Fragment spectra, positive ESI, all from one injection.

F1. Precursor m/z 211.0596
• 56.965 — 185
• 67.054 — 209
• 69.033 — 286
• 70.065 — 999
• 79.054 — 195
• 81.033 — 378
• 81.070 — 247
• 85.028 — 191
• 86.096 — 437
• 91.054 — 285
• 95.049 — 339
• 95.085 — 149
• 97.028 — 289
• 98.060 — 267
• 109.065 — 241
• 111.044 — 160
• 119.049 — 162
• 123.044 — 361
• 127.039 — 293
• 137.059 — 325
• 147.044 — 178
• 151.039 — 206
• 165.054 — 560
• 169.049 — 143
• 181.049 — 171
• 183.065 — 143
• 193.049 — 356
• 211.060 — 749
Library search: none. No formula scored well. Losses from the precursor: H2O to 193.049, CH2O2 to 165.054, C2H4O2 to 151.039, C2H2O3 to 137.059. Small ions: 169.049 C8H9O4+, 137.059 C8H9O2+, 127.039 C6H7O3+, 123.044 C7H7O2+, 111.044 C6H7O2+, 109.065 C7H9O+, 97.028 C5H5O2+, 95.049 C6H7O+, 91.054 C7H7+, 85.028 C4H5O2+, 81.070 C6H9+, 81.033 C5H5O+, 79.054 C6H7+, 69.033 C4H5O+, 67.054 C5H7+. Commonly read as 91.054 (benzyl or tropylium), though other structures fit. RT = 102 s

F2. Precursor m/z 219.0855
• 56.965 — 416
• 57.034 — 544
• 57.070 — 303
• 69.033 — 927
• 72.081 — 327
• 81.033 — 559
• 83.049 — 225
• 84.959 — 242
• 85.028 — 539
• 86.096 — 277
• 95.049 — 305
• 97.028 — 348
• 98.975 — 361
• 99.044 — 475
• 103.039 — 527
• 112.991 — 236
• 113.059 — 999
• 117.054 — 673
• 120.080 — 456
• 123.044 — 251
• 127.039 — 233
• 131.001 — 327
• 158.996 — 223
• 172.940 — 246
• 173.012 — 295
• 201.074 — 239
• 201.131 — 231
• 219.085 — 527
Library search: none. No formula scored well. Losses from the precursor: H2O to 201.074, C6H10O5 to 57.034. Small ions: 127.039 C6H7O3+, 120.080 C8H10N+, 117.054 C5H9O3+, 113.059 C6H9O2+, 103.039 C4H7O3+, 99.044 C5H7O2+, 97.028 C5H5O2+, 95.049 C6H7O+, 85.028 C4H5O2+, 83.049 C5H7O+, 81.033 C5H5O+, 72.081 C4H10N+, 69.033 C4H5O+, 57.070 C4H9+, 57.034 C3H5O+. Commonly read as 120.080 (phenylalanine immonium), though other structures fit. RT = 80 s

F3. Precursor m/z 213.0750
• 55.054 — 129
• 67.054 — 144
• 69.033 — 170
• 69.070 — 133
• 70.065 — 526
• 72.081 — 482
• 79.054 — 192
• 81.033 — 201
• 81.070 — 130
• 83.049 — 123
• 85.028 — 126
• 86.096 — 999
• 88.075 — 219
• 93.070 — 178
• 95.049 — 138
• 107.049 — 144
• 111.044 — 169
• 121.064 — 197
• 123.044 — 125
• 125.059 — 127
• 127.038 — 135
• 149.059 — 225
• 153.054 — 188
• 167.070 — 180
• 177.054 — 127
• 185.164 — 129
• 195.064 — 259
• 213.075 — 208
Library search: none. No formula scored well. Losses from the precursor: H2O to 195.064, C2H4O2 to 153.054, CH2O2 + H2O to 149.059, C5H8O4 to 81.033. Small ions: 153.054 C8H9O3+, 127.038 C6H7O3+, 125.059 C7H9O2+, 123.044 C7H7O2+, 121.064 C8H9O+, 111.044 C6H7O2+, 107.049 C7H7O+, 95.049 C6H7O+, 93.070 C7H9+, 85.028 C4H5O2+, 83.049 C5H7O+, 81.070 C6H9+, 81.033 C5H5O+, 79.054 C6H7+, 70.065 C4H8N+, 69.070 C5H9+, 69.033 C4H5O+, 67.054 C5H7+, 55.054 C4H7+. Commonly read as 70.065 (proline immonium), though other structures fit. RT = 77 s

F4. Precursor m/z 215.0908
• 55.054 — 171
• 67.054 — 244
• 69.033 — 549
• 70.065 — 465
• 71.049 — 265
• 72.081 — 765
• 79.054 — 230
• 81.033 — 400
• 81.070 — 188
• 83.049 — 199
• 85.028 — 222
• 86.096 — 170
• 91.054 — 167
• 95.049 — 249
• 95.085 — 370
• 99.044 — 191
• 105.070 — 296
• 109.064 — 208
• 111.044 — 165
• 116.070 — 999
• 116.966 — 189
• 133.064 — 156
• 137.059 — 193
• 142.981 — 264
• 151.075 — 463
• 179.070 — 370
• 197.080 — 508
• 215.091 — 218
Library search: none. No formula scored well. Losses from the precursor: H2O to 197.080, 2 H2O to 179.070, CH2O2 + H2O to 151.075, C6H10O4 to 69.033. Small ions: 137.059 C8H9O2+, 111.044 C6H7O2+, 109.064 C7H9O+, 105.070 C8H9+, 99.044 C5H7O2+, 95.085 C7H11+, 95.049 C6H7O+, 91.054 C7H7+, 85.028 C4H5O2+, 83.049 C5H7O+, 81.070 C6H9+, 81.033 C5H5O+, 79.054 C6H7+, 72.081 C4H10N+, 71.049 C4H7O+, 70.065 C4H8N+, 69.033 C4H5O+, 67.054 C5H7+, 55.054 C4H7+. Commonly read as 91.054 (benzyl or tropylium), 70.065 (proline immonium), though other structures fit. RT = 75 s

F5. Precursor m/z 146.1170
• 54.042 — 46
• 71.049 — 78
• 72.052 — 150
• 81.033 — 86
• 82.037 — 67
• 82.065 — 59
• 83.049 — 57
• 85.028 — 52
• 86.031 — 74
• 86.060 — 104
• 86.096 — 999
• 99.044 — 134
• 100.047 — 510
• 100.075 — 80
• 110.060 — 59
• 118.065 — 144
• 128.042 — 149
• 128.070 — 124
Ion formula C7H16NO2+; adduct and structure open. RT = 91 s

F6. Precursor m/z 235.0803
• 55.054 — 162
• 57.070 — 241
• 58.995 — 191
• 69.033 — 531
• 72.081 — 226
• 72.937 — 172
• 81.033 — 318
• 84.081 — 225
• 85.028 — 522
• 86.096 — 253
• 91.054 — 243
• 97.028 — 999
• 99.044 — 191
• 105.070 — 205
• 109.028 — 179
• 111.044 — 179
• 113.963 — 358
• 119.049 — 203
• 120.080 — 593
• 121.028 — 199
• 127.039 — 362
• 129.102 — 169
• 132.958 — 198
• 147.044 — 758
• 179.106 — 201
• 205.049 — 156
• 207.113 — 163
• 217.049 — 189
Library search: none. No formula scored well. Small ions: 127.039 C6H7O3+, 111.044 C6H7O2+, 109.028 C6H5O2+, 105.070 C8H9+, 99.044 C5H7O2+, 97.028 C5H5O2+, 91.054 C7H7+, 85.028 C4H5O2+, 84.081 C5H10N+, 81.033 C5H5O+, 72.081 C4H10N+, 69.033 C4H5O+, 57.070 C4H9+, 55.054 C4H7+. Commonly read as 91.054 (benzyl or tropylium), 84.081 (lysine or pipecolate immonium), though other structures fit. RT = 94 s

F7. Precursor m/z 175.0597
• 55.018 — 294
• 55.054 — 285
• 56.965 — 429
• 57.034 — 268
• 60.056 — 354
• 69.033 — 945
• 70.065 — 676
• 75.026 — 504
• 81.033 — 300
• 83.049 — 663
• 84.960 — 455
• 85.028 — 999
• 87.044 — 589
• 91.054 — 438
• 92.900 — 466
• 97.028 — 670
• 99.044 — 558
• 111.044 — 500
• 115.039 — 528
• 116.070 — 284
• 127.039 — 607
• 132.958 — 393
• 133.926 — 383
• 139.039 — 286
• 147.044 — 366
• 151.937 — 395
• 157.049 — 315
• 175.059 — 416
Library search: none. No formula scored well. Losses from the precursor: H2O to 157.049, 2 H2O to 139.039, C2H4O2 to 115.039, CH2O2 + H2O to 111.044. Small ions: 157.049 C7H9O4+, 127.039 C6H7O3+, 115.039 C5H7O3+, 111.044 C6H7O2+, 99.044 C5H7O2+, 97.028 C5H5O2+, 87.044 C4H7O2+, 85.028 C4H5O2+, 83.049 C5H7O+, 81.033 C5H5O+, 70.065 C4H8N+, 69.033 C4H5O+, 57.034 C3H5O+, 55.054 C4H7+, 55.018 C3H3O+. Commonly read as 70.065 (proline immonium), though other structures fit. RT = 94 s

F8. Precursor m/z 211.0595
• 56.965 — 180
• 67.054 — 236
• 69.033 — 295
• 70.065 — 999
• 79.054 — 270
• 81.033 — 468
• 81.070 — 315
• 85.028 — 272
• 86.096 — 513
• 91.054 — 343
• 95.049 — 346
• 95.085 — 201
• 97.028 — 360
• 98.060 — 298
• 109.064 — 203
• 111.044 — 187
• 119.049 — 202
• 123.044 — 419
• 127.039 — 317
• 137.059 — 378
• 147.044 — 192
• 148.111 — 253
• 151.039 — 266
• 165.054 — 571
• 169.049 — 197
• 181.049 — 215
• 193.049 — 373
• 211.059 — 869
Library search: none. No formula scored well. Losses from the precursor: H2O to 193.049, CH2O2 to 165.054, C2H4O2 to 151.039, C2H2O3 to 137.059. Small ions: 137.059 C8H9O2+, 127.039 C6H7O3+, 123.044 C7H7O2+, 111.044 C6H7O2+, 109.064 C7H9O+, 97.028 C5H5O2+, 95.049 C6H7O+, 91.054 C7H7+, 85.028 C4H5O2+, 81.070 C6H9+, 81.033 C5H5O+, 79.054 C6H7+, 69.033 C4H5O+, 67.054 C5H7+. Commonly read as 91.054 (benzyl or tropylium), though other structures fit. RT = 79 s

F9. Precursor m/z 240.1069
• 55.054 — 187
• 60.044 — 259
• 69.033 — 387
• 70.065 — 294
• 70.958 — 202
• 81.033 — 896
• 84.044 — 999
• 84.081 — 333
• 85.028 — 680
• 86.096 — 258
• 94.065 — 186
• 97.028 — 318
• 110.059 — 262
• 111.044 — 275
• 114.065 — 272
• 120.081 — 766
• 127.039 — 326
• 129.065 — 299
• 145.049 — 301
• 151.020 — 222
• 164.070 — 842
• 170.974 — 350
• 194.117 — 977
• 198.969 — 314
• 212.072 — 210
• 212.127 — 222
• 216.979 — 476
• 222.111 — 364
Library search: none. No formula scored well. Losses from the precursor: C6H12O6 to 60.044. Small ions: 129.065 C5H9N2O2+, 120.081 C8H10N+, 114.065 C4H8N3O+, 111.044 C6H7O2+, 85.028 C4H5O2+, 84.081 C5H10N+, 84.044 C4H6NO+, 81.033 C5H5O+, 70.065 C4H8N+, 69.033 C4H5O+, 60.044 C2H6NO+, 55.054 C4H7+. Commonly read as 120.081 (phenylalanine immonium), 84.081 (lysine or pipecolate immonium), 84.044 (glutamate or glutamine fragment), though other structures fit. RT = 101 s

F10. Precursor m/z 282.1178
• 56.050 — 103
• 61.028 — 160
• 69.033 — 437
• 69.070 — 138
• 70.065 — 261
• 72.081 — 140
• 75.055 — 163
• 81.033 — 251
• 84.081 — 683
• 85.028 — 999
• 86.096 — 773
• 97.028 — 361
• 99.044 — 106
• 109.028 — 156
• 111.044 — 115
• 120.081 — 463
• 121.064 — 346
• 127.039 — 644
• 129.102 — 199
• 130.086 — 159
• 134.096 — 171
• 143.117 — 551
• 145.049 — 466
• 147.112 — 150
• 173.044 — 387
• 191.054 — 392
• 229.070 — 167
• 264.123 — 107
Ion formula probably C10H20NO8+. RT = 101 s.
Assigned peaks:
229.070 C10H13O6+ loss of 2 H2O + NH3
191.054 C7H11O6+ loss of C3H9NO2
173.044 C7H9O5+
145.049 C6H9O4+
127.039 C6H7O3+
121.064 C8H9O+
111.044 C6H7O2+
109.028 C6H5O2+
99.044 C5H7O2+
97.028 C5H5O2+
85.028 C4H5O2+
81.033 C5H5O+
69.070 C5H9+
69.033 C4H5O+
61.028 C2H5O2+

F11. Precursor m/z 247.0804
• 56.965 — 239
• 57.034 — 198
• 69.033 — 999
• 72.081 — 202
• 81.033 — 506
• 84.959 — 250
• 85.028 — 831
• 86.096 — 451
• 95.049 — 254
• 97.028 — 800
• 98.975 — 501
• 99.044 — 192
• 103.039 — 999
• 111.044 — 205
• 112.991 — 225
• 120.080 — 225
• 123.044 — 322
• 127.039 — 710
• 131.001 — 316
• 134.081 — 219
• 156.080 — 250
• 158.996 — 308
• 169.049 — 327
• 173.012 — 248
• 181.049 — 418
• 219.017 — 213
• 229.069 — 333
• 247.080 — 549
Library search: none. No formula scored well. Losses from the precursor: H2O to 229.069, C6H10O5 to 85.028. Small ions: 169.049 C8H9O4+, 127.039 C6H7O3+, 123.044 C7H7O2+, 120.080 C8H10N+, 111.044 C6H7O2+, 103.039 C4H7O3+, 99.044 C5H7O2+, 97.028 C5H5O2+, 95.049 C6H7O+, 85.028 C4H5O2+, 81.033 C5H5O+, 72.081 C4H10N+, 69.033 C4H5O+, 57.034 C3H5O+. Commonly read as 120.080 (phenylalanine immonium), though other structures fit. RT = 90 s

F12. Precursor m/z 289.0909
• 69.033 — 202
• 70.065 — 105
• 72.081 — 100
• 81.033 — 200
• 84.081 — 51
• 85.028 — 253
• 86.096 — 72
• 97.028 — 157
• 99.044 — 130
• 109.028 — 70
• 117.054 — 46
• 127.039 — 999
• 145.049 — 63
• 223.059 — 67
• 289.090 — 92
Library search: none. No formula scored well. Losses from the precursor: C6H10O5 to 127.039. Small ions: 145.049 C6H9O4+, 127.039 C6H7O3+, 109.028 C6H5O2+, 99.044 C5H7O2+, 97.028 C5H5O2+, 86.096 C5H12N+, 85.028 C4H5O2+, 84.081 C5H10N+, 81.033 C5H5O+, 72.081 C4H10N+, 70.065 C4H8N+, 69.033 C4H5O+. RT = 104 s

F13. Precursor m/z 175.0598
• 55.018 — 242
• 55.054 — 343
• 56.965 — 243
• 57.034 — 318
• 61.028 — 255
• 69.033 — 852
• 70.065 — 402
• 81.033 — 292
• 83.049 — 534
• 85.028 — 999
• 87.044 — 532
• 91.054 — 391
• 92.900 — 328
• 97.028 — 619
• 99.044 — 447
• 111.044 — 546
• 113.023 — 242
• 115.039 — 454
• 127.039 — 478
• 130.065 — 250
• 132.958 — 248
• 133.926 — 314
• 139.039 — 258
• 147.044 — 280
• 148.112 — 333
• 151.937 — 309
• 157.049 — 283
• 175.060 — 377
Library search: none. No formula scored well. Losses from the precursor: H2O to 157.049, 2 H2O to 139.039, C2H4O2 to 115.039, CH2O2 + H2O to 111.044. Small ions: 157.049 C7H9O4+, 127.039 C6H7O3+, 115.039 C5H7O3+, 113.023 C5H5O3+, 111.044 C6H7O2+, 99.044 C5H7O2+, 97.028 C5H5O2+, 87.044 C4H7O2+, 85.028 C4H5O2+, 83.049 C5H7O+, 81.033 C5H5O+, 70.065 C4H8N+, 69.033 C4H5O+, 61.028 C2H5O2+, 57.034 C3H5O+, 55.054 C4H7+, 55.018 C3H3O+. Commonly read as 70.065 (proline immonium), though other structures fit. RT = 68 s

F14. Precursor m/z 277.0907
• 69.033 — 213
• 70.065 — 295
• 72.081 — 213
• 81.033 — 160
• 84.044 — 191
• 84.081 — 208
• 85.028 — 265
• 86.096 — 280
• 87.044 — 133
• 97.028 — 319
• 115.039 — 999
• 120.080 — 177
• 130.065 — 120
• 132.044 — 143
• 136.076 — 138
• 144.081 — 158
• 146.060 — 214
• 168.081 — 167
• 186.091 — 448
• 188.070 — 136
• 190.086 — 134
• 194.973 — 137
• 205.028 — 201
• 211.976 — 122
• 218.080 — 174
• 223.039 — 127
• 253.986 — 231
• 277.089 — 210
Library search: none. No formula scored well. Losses from the precursor: C6H10O5 to 115.039, C6H12O6 to 97.028. Small ions: 120.080 C8H10N+, 115.039 C5H7O3+, 97.028 C5H5O2+, 87.044 C4H7O2+, 86.096 C5H12N+, 85.028 C4H5O2+, 84.081 C5H10N+, 84.044 C4H6NO+, 81.033 C5H5O+, 72.081 C4H10N+, 70.065 C4H8N+, 69.033 C4H5O+. Commonly read as 120.080 (phenylalanine immonium), 86.096 (leucine or isoleucine immonium), 84.081 (lysine or pipecolate immonium), though other structures fit. RT = 99 s

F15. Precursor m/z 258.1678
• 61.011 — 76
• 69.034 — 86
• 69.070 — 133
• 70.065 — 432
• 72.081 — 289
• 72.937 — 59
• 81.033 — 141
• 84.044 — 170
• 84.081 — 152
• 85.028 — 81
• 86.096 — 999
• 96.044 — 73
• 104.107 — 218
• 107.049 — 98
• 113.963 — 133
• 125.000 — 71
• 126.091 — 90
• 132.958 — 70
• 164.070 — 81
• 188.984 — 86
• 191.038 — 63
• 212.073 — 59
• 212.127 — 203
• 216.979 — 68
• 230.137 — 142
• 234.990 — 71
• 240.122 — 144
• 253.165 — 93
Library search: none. No formula scored well. Losses from the precursor: C2H4 to 230.137, C2H6O to 212.127. Small ions: 126.091 C7H12NO+, 104.107 C5H14NO+, 96.044 C5H6NO+, 86.096 C5H12N+, 85.028 C4H5O2+, 84.044 C4H6NO+, 72.081 C4H10N+. Commonly read as 104.107 (choline), 86.096 (leucine or isoleucine immonium), 84.044 (glutamate or glutamine fragment), though other structures fit. RT = 93 s

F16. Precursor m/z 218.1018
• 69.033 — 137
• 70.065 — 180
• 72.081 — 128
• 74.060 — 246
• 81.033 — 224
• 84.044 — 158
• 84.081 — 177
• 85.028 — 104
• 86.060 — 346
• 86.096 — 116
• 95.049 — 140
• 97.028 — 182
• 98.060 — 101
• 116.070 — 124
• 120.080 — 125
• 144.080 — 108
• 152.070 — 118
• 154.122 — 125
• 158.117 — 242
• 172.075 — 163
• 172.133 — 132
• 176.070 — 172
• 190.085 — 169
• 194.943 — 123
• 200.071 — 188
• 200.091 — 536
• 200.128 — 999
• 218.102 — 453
Ion formula probably C9H16NO5+. RT = 80 s.
Assigned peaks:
218.102 C9H16NO5+ (precursor)
200.091 C9H14NO4+ loss of H2O
152.070 C8H10NO2+ loss of CH6O3
120.080 C8H10N+ loss of CH6O5
116.070 C5H10NO2+
98.060 C5H8NO+
97.028 C5H5O2+
95.049 C6H7O+
86.096 C5H12N+
86.060 C4H8NO+
85.028 C4H5O2+
84.081 C5H10N+
84.044 C4H6NO+
81.033 C5H5O+
74.060 C3H8NO+
72.081 C4H10N+
70.065 C4H8N+
69.033 C4H5O+

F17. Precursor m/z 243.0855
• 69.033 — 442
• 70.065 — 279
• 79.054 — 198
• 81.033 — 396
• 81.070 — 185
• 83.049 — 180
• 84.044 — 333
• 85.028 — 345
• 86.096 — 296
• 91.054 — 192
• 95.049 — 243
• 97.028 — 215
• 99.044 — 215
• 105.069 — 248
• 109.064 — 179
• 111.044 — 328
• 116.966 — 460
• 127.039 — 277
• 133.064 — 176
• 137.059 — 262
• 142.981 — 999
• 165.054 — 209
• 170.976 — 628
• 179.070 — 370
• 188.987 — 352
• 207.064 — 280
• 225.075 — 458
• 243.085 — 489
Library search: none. No formula scored well. Losses from the precursor: H2O to 225.075, CH2O2 + H2O to 179.070, C5H8O4 to 111.044, C6H10O5 to 81.033. Small ions: 137.059 C8H9O2+, 127.039 C6H7O3+, 111.044 C6H7O2+, 109.064 C7H9O+, 105.069 C8H9+, 99.044 C5H7O2+, 97.028 C5H5O2+, 95.049 C6H7O+, 91.054 C7H7+, 85.028 C4H5O2+, 84.044 C4H6NO+, 83.049 C5H7O+, 81.070 C6H9+, 81.033 C5H5O+, 79.054 C6H7+, 70.065 C4H8N+, 69.033 C4H5O+. Commonly read as 91.054 (benzyl or tropylium), 84.044 (glutamate or glutamine fragment), 70.065 (proline immonium), though other structures fit. RT = 78 s

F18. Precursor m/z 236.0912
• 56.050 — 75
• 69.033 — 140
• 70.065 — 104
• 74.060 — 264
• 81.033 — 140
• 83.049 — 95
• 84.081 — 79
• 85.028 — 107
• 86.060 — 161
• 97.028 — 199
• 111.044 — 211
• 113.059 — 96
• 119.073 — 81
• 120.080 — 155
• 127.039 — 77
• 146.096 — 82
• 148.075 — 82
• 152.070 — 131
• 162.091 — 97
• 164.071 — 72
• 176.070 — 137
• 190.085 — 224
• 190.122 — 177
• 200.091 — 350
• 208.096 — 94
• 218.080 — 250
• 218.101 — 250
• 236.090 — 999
Ion formula C12H14NO4+; adduct and structure open. RT = 74 s.
Assigned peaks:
236.090 C12H14NO4+ (precursor)
218.080 C12H12NO3+ loss of H2O
208.096 C11H14NO3+ loss of CO
190.085 C11H12NO2+ loss of CH2O2
176.070 C10H10NO2+ loss of C2H4O2
162.091 C10H12NO+ loss of C2H2O3
152.070 C8H10NO2+ loss of C4H4O2
148.075 C9H10NO+ loss of C3H4O3
146.096 C10H12N+ loss of C2H2O4
127.039 C6H7O3+
120.080 C8H10N+
119.073 C8H9N+•
113.059 C6H9O2+
111.044 C6H7O2+
97.028 C5H5O2+
86.060 C4H8NO+
85.028 C4H5O2+
84.081 C5H10N+
83.049 C5H7O+
81.033 C5H5O+
74.060 C3H8NO+
70.065 C4H8N+
69.033 C4H5O+
56.050 C3H6N+

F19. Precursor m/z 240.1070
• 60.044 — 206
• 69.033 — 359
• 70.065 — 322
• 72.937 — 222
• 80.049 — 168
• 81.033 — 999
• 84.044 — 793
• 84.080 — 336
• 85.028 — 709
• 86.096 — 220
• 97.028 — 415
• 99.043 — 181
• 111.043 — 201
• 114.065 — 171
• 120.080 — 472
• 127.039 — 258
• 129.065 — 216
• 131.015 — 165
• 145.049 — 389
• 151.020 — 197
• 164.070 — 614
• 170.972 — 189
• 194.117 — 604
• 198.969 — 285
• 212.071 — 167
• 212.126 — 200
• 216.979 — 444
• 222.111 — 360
Ion formula probably C8H18NO7+. This scan alone may not settle the call. RT = 71 s.
Assigned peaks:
145.049 C6H9O4+ loss of C2H9NO3
127.039 C6H7O3+
111.043 C6H7O2+
99.043 C5H7O2+
97.028 C5H5O2+
85.028 C4H5O2+
81.033 C5H5O+
69.033 C4H5O+

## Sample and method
Organism: Mus musculus
Instrument: Q Exactive
Study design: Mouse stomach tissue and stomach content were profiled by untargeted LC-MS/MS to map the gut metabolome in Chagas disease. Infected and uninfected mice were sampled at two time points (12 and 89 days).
Material: stomach tissue
Method: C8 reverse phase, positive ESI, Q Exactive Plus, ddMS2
Project: Mice GIMap Stomach Positive
Repository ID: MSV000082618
